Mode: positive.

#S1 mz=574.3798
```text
177.112=4
144.110=3
143.107=100 [C8H15O2+ from *CCOC(=O)CCCCC]
133.086=13
89.060=22 [C4H9O2+ from *CCOCCO]
87.044=3
73.029=3
71.086=3
```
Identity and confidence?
[M+NH4]+ of C26H52O12, probably CCCCCC(=O)OCCOCCOCCOCCOCCOCCOCCOCCOCCOCCO. Likely class: Fatty Acyls. Eluted at 4.6 min.
Possible structures for C26H52O12 [M+NH4]+ (probability): CCCCCC(=O)OCCOCCOCCOCCOCCOCCOCCOCCOCCOCCO, p=0.73; none of these, p=0.27

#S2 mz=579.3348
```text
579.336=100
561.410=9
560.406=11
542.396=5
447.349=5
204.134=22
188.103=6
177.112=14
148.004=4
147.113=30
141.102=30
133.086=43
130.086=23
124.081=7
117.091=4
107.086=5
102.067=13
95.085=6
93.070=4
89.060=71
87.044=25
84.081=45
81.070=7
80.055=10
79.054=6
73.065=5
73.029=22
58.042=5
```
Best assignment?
Fragments with one fitting formula: 147.113 C6H15N2O2+, 141.102 C7H13N2O+, 130.086 C6H12NO2+, 117.091 C6H13O2+, 107.086 C8H11+, 95.085 C7H11+, 93.070 C7H9+, 89.060 C4H9O2+, 87.044 C4H7O2+, 84.081 C5H10N+, 81.070 C6H9+, 79.054 C6H7+, 73.065 C4H9O+, 73.029 C3H5O2+. Often a marker: 89.060 (polyethylene glycol unit), 84.081 (lysine or pipecolate immonium); isomers are possible. Formula candidates: C24H47N6O10+, score 0.28. Eluted at 4.6 min.

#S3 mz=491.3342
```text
491.334=100 [precursor]
481.249=2
463.238=2
295.153=6 [C16H23O5+ (C11H25NaO lost)]
235.133=24 [C14H19O3+]
175.112=15 [C12H15O+]
159.117=2 [C12H15+]
157.102=3 [C12H13+]
147.117=2 [C11H15+]
133.101=6
133.086=4
131.086=4 [C10H11+]
121.101=2 [C9H13+]
119.085=3 [C9H11+]
117.070=2 [C9H9+]
109.101=2 [C8H13+]
107.085=2 [C8H11+]
105.070=5 [C8H9+]
95.085=3 [C7H11+]
95.049=2 [C6H7O+]
93.070=2 [C7H9+]
91.054=3 [C7H7+]
89.060=6
87.044=2 [C4H7O2+]
81.070=4 [C6H9+]
73.029=2 [C3H5O2+]
72.081=3
67.055=2 [C5H7+]
```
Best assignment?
C27H48NaO6+; most likely C27H48O6 as [M+Na]+. No structure assigned. Likely class: Steroids and steroid derivatives. This ion alone may not settle the call. Eluted at 4.6 min.

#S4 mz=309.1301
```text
309.130=100 [precursor]
304.942=1
286.932=13
283.103=3
274.098=3
268.921=3
265.092=2
264.155=1
258.936=2
250.113=2
249.147=1
249.110=23 [C12H18NaO4+ (C2H4O2 lost)]
123.117=1 [C9H15+ (C5H7NaO6 lost)]
109.101=2 [C8H13+]
107.086=15 [C8H11+]
105.070=2 [C8H9+]
95.086=4 [C7H11+]
93.070=2 [C7H9+]
91.054=1 [C7H7+]
86.097=1
85.029=3 [C4H5O2+]
84.960=2
81.070=3 [C6H9+]
79.054=7 [C6H7+]
69.070=1 [C5H9+]
67.055=2 [C5H7+]
56.965=1
55.055=1 [C4H7+]
```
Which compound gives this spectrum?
Tentative composition C14H22NaO6+. Eluted at 4.6 min.

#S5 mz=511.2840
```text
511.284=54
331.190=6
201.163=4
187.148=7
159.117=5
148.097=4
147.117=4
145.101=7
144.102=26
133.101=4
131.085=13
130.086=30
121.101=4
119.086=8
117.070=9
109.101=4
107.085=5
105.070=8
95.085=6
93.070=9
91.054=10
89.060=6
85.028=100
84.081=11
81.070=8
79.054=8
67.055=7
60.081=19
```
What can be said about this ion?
Fragments with one fitting formula: 145.101 C11H13+, 144.102 C7H14NO2+, 131.085 C10H11+, 130.086 C6H12NO2+, 119.086 C9H11+, 117.070 C9H9+, 105.070 C8H9+, 95.085 C7H11+, 93.070 C7H9+, 91.054 C7H7+, 89.060 C4H9O2+, 85.028 C4H5O2+, 84.081 C5H10N+, 81.070 C6H9+, 79.054 C6H7+, 67.055 C5H7+, 60.081 C3H10N+. Often a marker: 85.028 (the acylcarnitine marker); isomers are possible. Formula candidates: C26H43N2O6S+, score 0.14. Eluted at 4.6 min.

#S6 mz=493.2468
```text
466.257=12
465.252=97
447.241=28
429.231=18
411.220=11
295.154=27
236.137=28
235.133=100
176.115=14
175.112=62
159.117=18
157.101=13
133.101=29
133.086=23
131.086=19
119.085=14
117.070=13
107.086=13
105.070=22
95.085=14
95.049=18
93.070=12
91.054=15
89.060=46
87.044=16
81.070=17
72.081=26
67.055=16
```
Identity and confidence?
Tentative composition C22H38NO11+. The selected precursor is its M+1 isotope peak. Eluted at 4.6 min.

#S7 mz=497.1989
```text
497.198=100 [precursor]
451.243=54
437.177=44 [C20H30NaO9+ (C2H4O2 lost)]
399.326=11
377.157=53 [C18H26NaO7+ (C4H8O4 lost)]
317.136=19 [C16H22NaO5+ (C6H12O6 lost)]
283.241=12
235.133=47 [C14H19O3+]
175.112=41 [C12H15O+]
159.117=11 [C12H15+]
157.101=15 [C12H13+]
147.117=13 [C11H15+]
145.101=13 [C11H13+]
133.101=40
133.086=13
131.085=12 [C10H11+]
131.070=13 [C6H11O3+]
119.086=11 [C9H11+]
109.101=15 [C8H13+]
105.070=17 [C8H9+]
95.086=14 [C7H11+]
93.070=13 [C7H9+]
91.054=13 [C7H7+]
90.055=26
89.060=27 [C4H9O2+]
81.070=18 [C6H9+]
67.055=10 [C5H7+]
59.050=16 [C3H7O+]
```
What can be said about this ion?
Tentative composition C22H34NaO11+. Eluted at 4.6 min.

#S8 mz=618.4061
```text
202.216=2
177.112=3
144.110=4
143.107=100 [C8H15O2+ from *CCOC(=O)CCCCC]
133.086=11
89.060=19 [C4H9O2+ from *CCOCCO]
87.044=3
71.086=3
```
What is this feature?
[M+NH4]+ of C28H56O13, probably CCCCCC(=O)OCCOCCOCCOCCOCCOCCOCCOCCOCCOCCOCCO. Eluted at 4.6 min.
Possible structures for C28H56O13 [M+NH4]+ (probability): CCCCCC(=O)OCCOCCOCCOCCOCCOCCOCCOCCOCCOCCOCCO, p=0.72; CCC(C)(C)C(=O)OCCOCCOCCOCCOCCOCCOCCOCCOCCOCCOCCO, p=0.03; none of these, p=0.25

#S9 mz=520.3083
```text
520.312=65 [precursor]
502.299=43 [C29H44NO4S+ (H2O lost)]
474.319=9
413.251=44 [C26H37O2S+ (C3H9NO3 lost)]
399.289=39 [C26H39O3+ (C3H7NO2S lost)]
381.279=34 [C26H37O2+ (C3H9NO3S lost)]
363.268=38 [C26H35O+ (C3H11NO4S lost)]
345.258=9 [C26H33+ (C3H13NO5S lost)]
267.174=10 [C19H23O+]
239.179=11 [C18H23+]
187.148=13 [C14H19+]
185.132=13 [C14H17+]
177.128=11 [C12H17O+]
159.117=11 [C12H15+]
157.101=10 [C12H13+]
147.117=10 [C11H15+]
145.101=12 [C11H13+]
145.068=25 [C7H13OS+]
133.101=10
133.086=13
122.027=100 [C3H8NO2S+]
111.080=11 [C7H11O+]
107.086=11 [C8H11+]
97.065=23 [C6H9O+]
95.085=26 [C7H11+]
93.070=9 [C7H9+]
89.060=25
81.070=10 [C6H9+]
```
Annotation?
Tentative composition C29H46NO5S+. Eluted at 4.6 min.

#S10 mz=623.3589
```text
623.361=100 [precursor]
447.347=8
371.258=9
353.249=19
335.237=10 [C24H31O+]
216.196=8
177.112=11 [C8H17O4+]
170.190=7
157.101=4 [C12H13+]
145.101=8 [C11H13+]
143.086=4 [C11H11+]
133.101=8
133.086=31
131.086=9 [C10H11+]
107.085=11 [C8H11+]
105.070=9 [C8H9+]
102.068=9
95.085=8 [C7H11+]
93.070=8 [C7H9+]
91.054=11 [C7H7+]
89.060=76 [C4H9O2+]
87.044=25 [C4H7O2+]
81.070=13 [C6H9+]
79.054=11 [C6H7+]
73.029=19 [C3H5O2+]
71.049=5 [C4H7O+]
69.070=5 [C5H9+]
67.054=9 [C5H7+]
```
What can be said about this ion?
Tentative composition C28H56NaO13+. This ion alone may not settle the call. Eluted at 4.6 min.

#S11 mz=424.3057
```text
389.269=22 [C24H37O4+ (H2O + NH3 lost)]
372.261=4
371.258=37 [C24H35O3+ (2 H2O + NH3 lost)]
354.251=11
353.248=100 [C24H33O2+ (H9NO3 lost)]
336.240=6
335.236=48 [C24H31O+ (H11NO4 lost)]
317.226=20
311.200=5 [C21H27O2+ (C3H15NO3 lost)]
307.241=4 [C23H31+ (CH11NO5 lost)]
297.184=8
285.184=6
271.169=29
253.158=17
245.153=17
243.138=5
235.148=16
227.143=9 [C16H19O+ (C8H23NO4 lost)]
225.164=6 [C17H21+ (C7H21NO5 lost)]
211.148=4
209.132=8 [C16H17+]
199.148=5 [C15H19+]
185.132=4 [C14H17+]
183.117=5 [C14H15+]
157.101=5 [C12H13+]
145.101=6 [C11H13+]
143.085=4 [C11H11+]
95.085=6 [C7H11+]
```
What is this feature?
Tentatively 7-Ketodeoxycholic acid, CC(CCC(=O)O)C1CCC2C3C(=O)CC4CC(O)CCC4(C)C3CC(O)C12C (C24H38O5, [M+NH4]+). Likely class: Steroids and steroid derivatives. Eluted at 4.6 min.
Possible structures for C24H38O5 [M+NH4]+ (probability): 7-Ketodeoxycholic acid, CC(CCC(=O)O)C1CCC2C3C(=O)CC4CC(O)CCC4(C)C3CC(O)C12C, p=0.67; none of these, p=0.33

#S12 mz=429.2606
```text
429.261=100 [precursor]
189.127=1
177.112=1
171.116=1
165.127=1
147.117=1 [C11H15+]
145.101=1
134.068=1
133.101=1
133.085=3
133.065=23 [C9H9O+]
131.085=2 [C10H11+]
119.086=1 [C9H11+]
107.086=2 [C8H11+]
105.070=1 [C8H9+]
101.060=1
95.086=1 [C7H11+]
93.070=1
91.054=1
89.060=5
87.044=1
85.101=2 [C6H13+]
85.028=1
81.070=1 [C6H9+]
81.033=1
79.054=1
69.070=1
67.055=1
```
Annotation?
Tentative composition C24H38NaO5+. Eluted at 4.6 min.

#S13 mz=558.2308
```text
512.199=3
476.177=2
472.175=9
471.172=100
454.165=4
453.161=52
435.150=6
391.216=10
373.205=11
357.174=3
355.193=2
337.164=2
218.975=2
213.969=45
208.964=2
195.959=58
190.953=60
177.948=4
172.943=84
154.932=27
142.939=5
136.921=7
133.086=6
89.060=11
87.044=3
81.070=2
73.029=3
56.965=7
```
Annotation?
Fragments with one fitting formula: 89.060 C4H9O2+. Eluted at 4.6 min.

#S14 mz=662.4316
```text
187.133=2
177.112=4
144.110=3
143.107=100 [C8H15O2+ from *CCOC(=O)CCCCC]
133.086=13
99.080=2
89.060=23 [C4H9O2+ from *CCOCCO]
87.044=4
71.086=3
```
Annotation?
[M+NH4]+ of C30H60O14, probably CCCCCC(=O)OCCOCCOCCOCCOCCOCCOCCOCCOCCOCCOCCOCCO. Likely class: Fatty Acyls. Eluted at 4.6 min.
Possible structures for C30H60O14 [M+NH4]+ (probability): CCCCCC(=O)OCCOCCOCCOCCOCCOCCOCCOCCOCCOCCOCCOCCO, p=0.74; none of these, p=0.26

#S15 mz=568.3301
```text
568.328=48 [precursor]
550.319=26 [C30H48NO6S+ (H2O lost)]
532.307=28 [C30H46NO5S+ (2 H2O lost)]
514.298=40 [C30H44NO4S+ (3 H2O lost)]
429.205=22
411.199=57
393.279=56 [C27H37O2+ (C3H13NO5S lost)]
321.241=29 [C20H33O3+]
253.195=38 [C19H25+]
239.163=54 [C14H23O3+]
199.133=87 [C11H19O3+]
161.133=20 [C12H17+]
159.117=51 [C12H15+]
147.117=21 [C11H15+]
145.101=33 [C11H13+]
135.117=25 [C10H15+]
133.101=23
133.086=55
131.086=22 [C10H11+]
119.085=21 [C9H11+]
109.101=21 [C8H13+]
107.086=31 [C8H11+]
95.086=34 [C7H11+]
93.070=33 [C7H9+]
89.060=100
87.044=40 [C4H7O2+]
81.070=42 [C6H9+]
73.029=37 [C3H5O2+]
```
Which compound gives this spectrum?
The ion is C30H50NO7S+. This scan alone may not settle the call. Eluted at 4.6 min.

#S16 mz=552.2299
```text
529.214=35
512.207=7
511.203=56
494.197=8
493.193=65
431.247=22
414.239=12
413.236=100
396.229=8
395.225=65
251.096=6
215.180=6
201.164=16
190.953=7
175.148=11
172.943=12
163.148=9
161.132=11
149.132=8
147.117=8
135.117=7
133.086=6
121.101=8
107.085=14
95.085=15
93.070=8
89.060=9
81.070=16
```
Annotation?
Fragments with one fitting formula: 163.148 C12H19+, 161.132 C12H17+, 149.132 C11H17+, 147.117 C11H15+, 135.117 C10H15+, 121.101 C9H13+, 107.085 C8H11+, 95.085 C7H11+, 93.070 C7H9+, 89.060 C4H9O2+, 81.070 C6H9+. Eluted at 4.6 min.

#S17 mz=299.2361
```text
299.237=45 [precursor]
281.226=100 [C21H29+ (H2O lost)]
225.164=20 [C17H21+ (C4H10O lost)]
211.148=16 [C16H19+ (C5H12O lost)]
199.148=17 [C15H19+ (C6H12O lost)]
189.127=26 [C13H17O+ (C8H14 lost)]
175.148=23 [C13H19+ (C8H12O lost)]
171.117=25 [C13H15+ (C8H16O lost)]
162.112=39
161.132=82 [C12H17+ (C9H14O lost)]
159.117=32 [C12H15+ (C9H16O lost)]
149.132=33 [C11H17+ (C10H14O lost)]
147.117=30 [C11H15+ (C10H16O lost)]
135.117=27 [C10H15+ (C11H16O lost)]
133.101=21
133.086=16
131.086=31 [C10H11+ (C11H20O lost)]
121.101=18 [C9H13+ (C12H18O lost)]
119.086=22 [C9H11+ (C12H20O lost)]
109.101=23 [C8H13+ (C13H18O lost)]
107.085=19 [C8H11+ (C13H20O lost)]
105.070=18 [C8H9+ (C13H22O lost)]
95.085=29 [C7H11+]
93.070=20 [C7H9+]
91.054=16 [C7H7+]
89.060=25
85.065=66 [C5H9O+]
81.070=32 [C6H9+]
```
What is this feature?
Tentative composition C21H31O+. Eluted at 4.6 min.
Possible structures (probability): 5beta-pregnan-3,20-dione, CC(=O)C1CCC2C3CCC4CC(=O)CCC4(C)C3CCC12C as [M+H-H2O]+, p=0.25; CC(=O)C1CCC2C3C=CC4=CCCCC4(C)C3CCC12C as [M+H]+, p=0.13; C=C1CCCCC1=CC=C1CCCC2(C)C(C(C)=O)CCC12 as [M+H]+, p=0.08; none of these, p=0.54

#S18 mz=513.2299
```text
513.229=100 [precursor]
453.209=56 [C21H34NaO9+ (C2H4O2 lost)]
393.188=24 [C19H30NaO7+ (C4H8O4 lost)]
333.166=19 [C17H26NaO5+ (C6H12O6 lost)]
191.143=44 [C13H19O+]
173.132=23 [C13H17+]
161.132=8 [C12H17+]
147.117=45 [C11H15+]
145.101=36 [C11H13+]
135.117=9 [C10H15+]
133.101=13
133.086=9
131.085=31 [C10H11+]
121.101=11 [C9H13+]
119.085=20 [C9H11+]
117.070=19 [C9H9+]
109.065=8 [C7H9O+]
107.085=17 [C8H11+]
105.070=20 [C8H9+]
95.085=20 [C7H11+]
93.070=22 [C7H9+]
91.054=18 [C7H7+]
89.060=20 [C4H9O2+]
85.028=17 [C4H5O2+]
83.049=69 [C5H7O+]
81.070=24 [C6H9+]
79.054=13 [C6H7+]
67.055=14 [C5H7+]
```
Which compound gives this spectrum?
C23H38NaO11+; most likely C23H38O11 as [M+Na]+. No structure assigned. This ion alone may not settle the call. Eluted at 4.6 min.

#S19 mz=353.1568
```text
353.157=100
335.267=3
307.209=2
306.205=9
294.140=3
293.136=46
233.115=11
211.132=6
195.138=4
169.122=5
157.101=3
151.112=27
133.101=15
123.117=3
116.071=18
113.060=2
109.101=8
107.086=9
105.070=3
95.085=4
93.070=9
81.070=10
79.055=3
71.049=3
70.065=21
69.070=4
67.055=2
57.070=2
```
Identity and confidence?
Losses from the precursor: C2H4O2 to 293.136. Fragments with one fitting formula: 169.122 C10H17O2+, 157.101 C12H13+, 151.112 C10H15O+, 123.117 C9H15+, 116.071 C5H10NO2+, 109.101 C8H13+, 107.086 C8H11+, 105.070 C8H9+, 95.085 C7H11+, 93.070 C7H9+, 81.070 C6H9+, 79.055 C6H7+, 71.049 C4H7O+, 70.065 C4H8N+, 69.070 C5H9+, 67.055 C5H7+. Often a marker: 70.065 (proline immonium); isomers are possible. Eluted at 4.7 min.

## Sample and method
Species: Homo sapiens
Mass spectrometer: Q Exactive
Study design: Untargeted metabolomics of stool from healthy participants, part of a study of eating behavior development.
Material: stool
Clinical group: healthy
Extract: ethanol-water (9:1)
Method: C18 RP-UHPLC, Q Exactive, positive mode
Data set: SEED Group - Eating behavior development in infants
Tags: Metabolomics
Repository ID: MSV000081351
